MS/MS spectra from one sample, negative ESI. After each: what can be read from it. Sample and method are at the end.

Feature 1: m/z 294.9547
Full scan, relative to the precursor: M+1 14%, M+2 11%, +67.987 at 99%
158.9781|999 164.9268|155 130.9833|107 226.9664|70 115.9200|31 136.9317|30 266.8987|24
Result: Reads as inorganic or metal-containing ion. Retention 1292 s. Energy setting: 25.

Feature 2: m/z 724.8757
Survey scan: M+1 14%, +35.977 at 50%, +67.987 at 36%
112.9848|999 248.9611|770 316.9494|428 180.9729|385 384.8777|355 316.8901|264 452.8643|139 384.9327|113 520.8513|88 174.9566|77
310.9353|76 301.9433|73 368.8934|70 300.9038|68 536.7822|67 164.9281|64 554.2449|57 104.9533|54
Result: Reads as salt cluster ion (C11H7O18F6Na8-). Retention 1293 s. Energy setting: 25.

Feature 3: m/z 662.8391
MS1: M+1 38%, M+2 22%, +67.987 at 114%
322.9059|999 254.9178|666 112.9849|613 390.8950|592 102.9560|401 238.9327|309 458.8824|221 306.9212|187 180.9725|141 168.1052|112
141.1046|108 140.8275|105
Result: Reads as inorganic or metal-containing ion. Retention 1293 s. Energy setting: 25.

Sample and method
Source: Homo sapiens
Mass spectrometer: ABI Sciex 6600 TripleTOF
Study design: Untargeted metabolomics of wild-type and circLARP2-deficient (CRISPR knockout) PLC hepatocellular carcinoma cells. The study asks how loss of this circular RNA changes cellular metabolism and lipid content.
Sample metadata: material: Cultured cells; strain: PLC/PRF/5 (PLC) hepatocellular carcinoma cell line; genotype: wild type; chromatography: HILIC; ACQUITY UPLC BEH Amide (100 x 2.1mm,1.7um)
Data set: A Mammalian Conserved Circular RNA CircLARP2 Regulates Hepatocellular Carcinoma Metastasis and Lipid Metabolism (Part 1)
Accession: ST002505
